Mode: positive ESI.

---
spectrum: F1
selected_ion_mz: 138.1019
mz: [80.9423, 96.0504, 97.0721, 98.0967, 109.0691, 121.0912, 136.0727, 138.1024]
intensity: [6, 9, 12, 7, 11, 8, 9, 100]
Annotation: Ion formula C7H12N3+; adduct and structure open. A better scan would help confirm this. Retention time: 13.5 min.

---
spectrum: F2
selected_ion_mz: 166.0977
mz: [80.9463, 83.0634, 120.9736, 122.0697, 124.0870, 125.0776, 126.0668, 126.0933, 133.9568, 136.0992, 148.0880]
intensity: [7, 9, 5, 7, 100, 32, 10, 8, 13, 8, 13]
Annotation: Neutral losses: H2O to 148.0880, C2H2O to 124.0870. Retention time: 13.4 min.

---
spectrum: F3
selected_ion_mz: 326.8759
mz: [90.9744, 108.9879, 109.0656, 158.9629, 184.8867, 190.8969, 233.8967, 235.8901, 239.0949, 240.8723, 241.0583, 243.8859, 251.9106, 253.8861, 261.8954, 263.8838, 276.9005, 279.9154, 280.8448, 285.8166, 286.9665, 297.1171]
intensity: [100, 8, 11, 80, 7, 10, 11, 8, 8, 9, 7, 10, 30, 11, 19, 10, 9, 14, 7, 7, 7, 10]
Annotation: Likely inorganic or metal-containing ion. A better scan would help confirm this. Confidence 0.70. Retention time: 13.4 min.

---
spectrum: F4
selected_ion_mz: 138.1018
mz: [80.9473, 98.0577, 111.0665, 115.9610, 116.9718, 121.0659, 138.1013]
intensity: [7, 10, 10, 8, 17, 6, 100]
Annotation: Ion formula C7H12N3+; adduct and structure open. A better scan would help confirm this. Retention time: 13.3 min.

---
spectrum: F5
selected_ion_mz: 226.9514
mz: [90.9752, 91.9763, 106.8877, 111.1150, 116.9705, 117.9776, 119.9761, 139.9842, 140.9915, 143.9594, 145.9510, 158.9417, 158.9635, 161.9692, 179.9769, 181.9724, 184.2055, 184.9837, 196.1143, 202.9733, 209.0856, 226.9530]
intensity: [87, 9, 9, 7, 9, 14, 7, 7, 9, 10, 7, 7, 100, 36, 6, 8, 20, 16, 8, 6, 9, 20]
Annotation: Likely inorganic or metal-containing ion. Confidence 0.80. Retention time: 13.6 min.

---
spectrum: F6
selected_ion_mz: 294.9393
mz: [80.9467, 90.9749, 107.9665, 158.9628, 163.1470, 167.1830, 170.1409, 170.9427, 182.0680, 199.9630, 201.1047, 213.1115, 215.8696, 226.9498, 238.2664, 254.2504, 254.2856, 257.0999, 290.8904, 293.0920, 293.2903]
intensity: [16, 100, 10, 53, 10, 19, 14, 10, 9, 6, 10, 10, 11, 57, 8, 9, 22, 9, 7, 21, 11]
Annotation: Likely salt cluster ion: C4H4O8Na5+. A better scan would help confirm this. Confidence 0.94. Retention time: 13.6 min.

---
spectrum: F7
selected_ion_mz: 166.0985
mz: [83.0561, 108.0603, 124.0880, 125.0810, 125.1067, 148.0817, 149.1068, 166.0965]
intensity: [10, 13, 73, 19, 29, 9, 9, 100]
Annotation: Tentative composition C8H12N3O+. A better scan would help confirm this. Retention time: 13.5 min.

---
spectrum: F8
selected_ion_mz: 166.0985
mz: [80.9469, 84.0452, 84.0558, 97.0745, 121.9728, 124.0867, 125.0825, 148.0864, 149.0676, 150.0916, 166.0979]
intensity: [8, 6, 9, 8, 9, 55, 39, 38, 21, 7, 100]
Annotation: Tentative composition C8H12N3O+. A better scan would help confirm this. Confidence 0.76. Retention time: 13.3 min.
Peak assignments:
166.0979 = C8H12N3O+ precursor
148.0864 = C8H10N3+
124.0867 = C6H10N3+
97.0745 = C5H9N2+
84.0558 = C3H6N3+
84.0452 = C4H6NO+
Chance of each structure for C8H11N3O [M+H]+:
N-(2,5-dimethylpyrimidin-4-yl)acetamide, CC(=O)Nc1nc(C)ncc1C (in silico), p=0.06
CC(=O)Nc1cnc(C)nc1C (in silico), p=0.03
CC(=O)Nc1nc(C)cnc1C (in silico), p=0.03
none of these, p=0.88

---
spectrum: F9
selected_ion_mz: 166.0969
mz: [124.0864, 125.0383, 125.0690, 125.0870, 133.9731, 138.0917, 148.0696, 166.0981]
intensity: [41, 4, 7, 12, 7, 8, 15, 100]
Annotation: Tentative composition C8H12N3O+. A better scan would help confirm this. Retention time: 13.5 min.

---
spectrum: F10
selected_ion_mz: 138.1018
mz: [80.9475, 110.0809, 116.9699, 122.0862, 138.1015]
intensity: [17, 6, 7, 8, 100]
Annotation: Ion formula C7H12N3+; adduct and structure open. A better scan would help confirm this. Retention time: 13.5 min.

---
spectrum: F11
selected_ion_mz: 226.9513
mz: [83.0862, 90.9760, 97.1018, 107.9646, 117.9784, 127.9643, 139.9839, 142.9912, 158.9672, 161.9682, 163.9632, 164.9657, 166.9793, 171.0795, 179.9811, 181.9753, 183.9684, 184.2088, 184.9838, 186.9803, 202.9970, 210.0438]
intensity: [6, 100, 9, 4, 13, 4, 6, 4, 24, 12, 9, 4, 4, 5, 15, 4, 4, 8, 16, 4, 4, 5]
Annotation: Likely inorganic or metal-containing ion. Confidence 0.80. Retention time: 13.6 min.

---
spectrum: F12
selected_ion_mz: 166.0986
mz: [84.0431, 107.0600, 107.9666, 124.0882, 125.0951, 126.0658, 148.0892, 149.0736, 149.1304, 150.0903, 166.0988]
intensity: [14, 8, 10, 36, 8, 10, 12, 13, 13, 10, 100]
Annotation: Tentative composition C8H12N3O+. A better scan would help confirm this. Retention time: 13.6 min.

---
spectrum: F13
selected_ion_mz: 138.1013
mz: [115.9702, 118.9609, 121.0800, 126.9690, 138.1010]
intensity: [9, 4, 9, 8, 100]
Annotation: Tentative composition C7H12N3+. A better scan would help confirm this. Retention time: 13.6 min.

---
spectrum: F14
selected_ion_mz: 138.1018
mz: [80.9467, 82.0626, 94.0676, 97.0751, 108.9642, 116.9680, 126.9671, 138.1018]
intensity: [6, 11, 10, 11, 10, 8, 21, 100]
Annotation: Tentative composition C7H12N3+. A better scan would help confirm this. Retention time: 13.4 min.

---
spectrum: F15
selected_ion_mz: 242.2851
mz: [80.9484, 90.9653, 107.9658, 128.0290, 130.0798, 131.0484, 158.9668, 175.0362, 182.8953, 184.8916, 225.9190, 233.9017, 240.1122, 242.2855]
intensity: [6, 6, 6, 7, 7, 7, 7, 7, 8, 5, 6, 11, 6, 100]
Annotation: Tentative composition C16H36N+. A better scan would help confirm this. Retention time: 13.6 min.

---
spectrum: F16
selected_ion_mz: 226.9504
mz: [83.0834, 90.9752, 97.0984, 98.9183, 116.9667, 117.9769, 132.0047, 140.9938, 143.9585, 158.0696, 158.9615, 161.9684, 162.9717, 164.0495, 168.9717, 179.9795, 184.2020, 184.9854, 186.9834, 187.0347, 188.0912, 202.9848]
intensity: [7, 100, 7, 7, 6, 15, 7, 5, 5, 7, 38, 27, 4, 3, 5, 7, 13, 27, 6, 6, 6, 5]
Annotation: Likely inorganic or metal-containing ion. Confidence 0.80. Retention time: 13.6 min.

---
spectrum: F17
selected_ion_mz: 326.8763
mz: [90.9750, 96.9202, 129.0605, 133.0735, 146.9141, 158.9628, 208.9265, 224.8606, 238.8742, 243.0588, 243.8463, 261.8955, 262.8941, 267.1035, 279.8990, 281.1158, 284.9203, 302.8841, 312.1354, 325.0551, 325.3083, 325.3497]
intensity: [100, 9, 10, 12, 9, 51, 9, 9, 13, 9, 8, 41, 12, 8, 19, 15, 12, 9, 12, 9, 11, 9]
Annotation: Likely inorganic or metal-containing ion. A better scan would help confirm this. Confidence 0.70. Retention time: 13.4 min.

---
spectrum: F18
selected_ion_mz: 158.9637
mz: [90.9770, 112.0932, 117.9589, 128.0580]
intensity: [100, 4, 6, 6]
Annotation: Likely salt cluster ion: C2H2O4Na3+. A better scan would help confirm this. Confidence 0.95. Retention time: 13.3 min.

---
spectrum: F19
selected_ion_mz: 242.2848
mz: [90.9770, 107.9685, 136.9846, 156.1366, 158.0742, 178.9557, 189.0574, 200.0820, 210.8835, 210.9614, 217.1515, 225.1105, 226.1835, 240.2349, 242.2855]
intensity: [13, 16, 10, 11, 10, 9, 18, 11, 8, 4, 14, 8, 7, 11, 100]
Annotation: Tentative composition C16H36N+. A better scan would help confirm this. Retention time: 13.6 min.

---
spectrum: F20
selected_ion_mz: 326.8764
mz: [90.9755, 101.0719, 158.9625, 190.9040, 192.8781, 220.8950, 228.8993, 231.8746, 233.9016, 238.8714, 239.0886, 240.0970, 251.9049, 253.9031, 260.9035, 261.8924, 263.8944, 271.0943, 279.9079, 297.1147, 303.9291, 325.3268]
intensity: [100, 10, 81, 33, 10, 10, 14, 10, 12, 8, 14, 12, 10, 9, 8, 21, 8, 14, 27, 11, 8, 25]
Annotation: Likely inorganic or metal-containing ion. A better scan would help confirm this. Confidence 0.75. Retention time: 13.4 min.

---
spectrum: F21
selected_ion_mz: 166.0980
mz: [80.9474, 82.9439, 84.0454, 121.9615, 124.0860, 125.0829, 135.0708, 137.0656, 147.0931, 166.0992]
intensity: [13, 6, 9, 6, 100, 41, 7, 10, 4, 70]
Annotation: Small ions: 84.0454 C4H6NO+. Tentative formulas, best first: C8H12N3O+ (54% of fragment height). Retention time: 13.4 min.

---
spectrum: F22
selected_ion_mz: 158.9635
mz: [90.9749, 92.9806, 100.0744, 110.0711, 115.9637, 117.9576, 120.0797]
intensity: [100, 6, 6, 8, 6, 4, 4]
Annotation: Likely salt cluster ion: C2H2O4Na3+. A better scan would help confirm this. Confidence 0.95. Retention time: 13.4 min.

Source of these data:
Source: Citrus sinensis
Mass spectrometer: maXis 4G
Preparation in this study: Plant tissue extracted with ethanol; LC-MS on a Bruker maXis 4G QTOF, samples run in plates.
Hlb disease rating: 2
Material: Budwood
Strain: Hamlin
Health: Survivor
Genotype: rootstock: Swingle
Data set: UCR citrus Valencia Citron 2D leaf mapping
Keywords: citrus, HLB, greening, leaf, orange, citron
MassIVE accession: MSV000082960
